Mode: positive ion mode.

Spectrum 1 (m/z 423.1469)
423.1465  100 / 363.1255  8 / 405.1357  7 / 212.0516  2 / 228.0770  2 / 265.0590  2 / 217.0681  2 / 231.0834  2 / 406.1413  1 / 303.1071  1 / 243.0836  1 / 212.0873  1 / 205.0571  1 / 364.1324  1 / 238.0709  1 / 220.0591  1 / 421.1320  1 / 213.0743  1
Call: Tentative composition C15H28NaO12+. (p = 0.56). Eluted at 21 s.

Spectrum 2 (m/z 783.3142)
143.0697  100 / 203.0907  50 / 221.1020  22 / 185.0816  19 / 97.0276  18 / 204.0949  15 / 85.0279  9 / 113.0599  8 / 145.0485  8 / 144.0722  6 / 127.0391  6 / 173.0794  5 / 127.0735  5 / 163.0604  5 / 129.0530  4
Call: By mass alone: 127.0391 C6H7O3+, 113.0599 C6H9O2+, 85.0279 C4H5O2+. Eluted at 26 s.

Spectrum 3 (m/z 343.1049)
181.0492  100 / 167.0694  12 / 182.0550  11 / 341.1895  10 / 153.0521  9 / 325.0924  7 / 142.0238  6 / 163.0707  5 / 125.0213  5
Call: Ranked ion formulas (unconfirmed): C16H15N4O5+, score 0.09. Eluted at 206 s.

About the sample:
Sample origin: Homo sapiens
Mass spectrometer: maXis
Preparation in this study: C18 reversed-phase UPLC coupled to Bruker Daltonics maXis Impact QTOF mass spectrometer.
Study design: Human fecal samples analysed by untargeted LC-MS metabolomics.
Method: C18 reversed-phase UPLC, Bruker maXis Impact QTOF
Material: feces
Project: ONR - Human- QTOF
Accession: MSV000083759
